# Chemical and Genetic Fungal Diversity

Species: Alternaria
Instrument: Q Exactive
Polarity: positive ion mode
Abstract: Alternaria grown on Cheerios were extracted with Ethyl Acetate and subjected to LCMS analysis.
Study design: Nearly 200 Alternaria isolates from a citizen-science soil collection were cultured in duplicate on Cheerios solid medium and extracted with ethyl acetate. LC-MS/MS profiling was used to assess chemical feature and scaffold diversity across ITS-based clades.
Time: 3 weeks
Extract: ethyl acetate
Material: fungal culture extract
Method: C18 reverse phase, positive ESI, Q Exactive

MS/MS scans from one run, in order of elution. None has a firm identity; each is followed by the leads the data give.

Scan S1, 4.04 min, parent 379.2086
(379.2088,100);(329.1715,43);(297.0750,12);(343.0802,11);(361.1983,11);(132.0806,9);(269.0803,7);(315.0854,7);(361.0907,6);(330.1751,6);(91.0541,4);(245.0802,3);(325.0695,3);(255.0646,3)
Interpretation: Best ion formula, uncertain: C19H32NaO6+.

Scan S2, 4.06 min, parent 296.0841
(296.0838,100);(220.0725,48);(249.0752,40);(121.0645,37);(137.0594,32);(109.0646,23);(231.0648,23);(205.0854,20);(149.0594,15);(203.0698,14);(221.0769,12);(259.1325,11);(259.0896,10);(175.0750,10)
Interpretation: Likely formula C14H14O7 ([M+H]+, ion C14H15O7+). The selected precursor is its M+1 isotope peak.

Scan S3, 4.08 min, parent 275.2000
(275.1998,100) <C18H27O2+ (precursor)>;(257.0802,39);(147.1165,16) <C11H15+>;(133.1009,14) <C10H13+>;(95.0853,13) <C7H11+>;(119.0853,12) <C9H11+>;(161.1321,12) <C12H17+>;(257.1892,12) <C18H25O+ (H2O lost)>;(121.1009,12);(239.1789,10) <C18H23+ (2 H2O lost)>;(105.0696,10) <C8H9+>;(81.0697,10) <C6H9+>;(109.1010,9) <C8H13+>;(93.0697,9) <C7H9+>
Interpretation: Composition C18H27O2+; not identified further. Class: Fatty Acyls.

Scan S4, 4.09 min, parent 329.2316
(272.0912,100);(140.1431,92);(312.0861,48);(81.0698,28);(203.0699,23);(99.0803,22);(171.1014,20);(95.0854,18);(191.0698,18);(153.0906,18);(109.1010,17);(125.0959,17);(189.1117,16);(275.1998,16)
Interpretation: Likely formula C18H32O5 ([M+H]+, ion C18H33O5+).

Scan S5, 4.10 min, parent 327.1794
(121.0646,100) <C8H9O+>;(309.1690,88) <C17H25O5+ (H2O lost)>;(137.0595,82) <C8H9O2+>;(140.1432,52);(109.0646,42) <C7H9O+>;(149.0594,41) <C9H9O2+>;(259.1325,39) <C16H19O3+ (CH8O3 lost)>;(241.1218,28) <C16H17O2+ (CH10O4 lost)>;(95.0853,24) <C7H11+>;(81.0698,21) <C6H9+>;(93.0698,20) <C7H9+>;(167.0701,19) <C9H11O3+>;(291.1949,19);(175.0751,16) <C11H11O2+>
Interpretation: Likely formula C17H26O6 ([M+H]+, ion C17H27O6+).

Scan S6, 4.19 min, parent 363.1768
(345.1661,100) <C18H26NaO5+ (H2O lost)>;(363.1779,75) <C18H28NaO6+ (precursor)>;(345.0995,26);(299.0907,22);(327.0855,18);(281.0803,14);(346.1694,13);(253.0854,6);(271.0959,5);(229.0855,4)
Interpretation: Likely formula C18H28O6 ([M+Na]+, ion C18H28NaO6+).

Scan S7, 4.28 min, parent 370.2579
(307.1897,100) <C18H27O4+ (C2H9NO lost)>;(137.0595,49) <C8H9O2+>;(308.0911,27);(109.0632,18);(161.0957,16) <C11H13O+>;(289.1791,14) <C18H25O3+ (C2H11NO2 lost)>;(308.1926,14);(153.0906,13) <C9H13O2+>;(147.0634,10);(133.1009,9) <C10H13+>;(119.0853,9) <C9H11+>;(85.0633,8);(93.0684,8);(171.1000,8)
Interpretation: Likely formula C20H32O5 ([M+NH4]+, ion C20H36NO5+).

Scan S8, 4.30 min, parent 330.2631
(142.1588,100) <C9H20N+>;(171.1012,25) <C9H15O3+>;(153.0907,15) <C9H13O2+>;(143.1622,5);(135.0802,4) <C9H11O+>
Interpretation: Best ion formula, uncertain: C18H36NO4+.
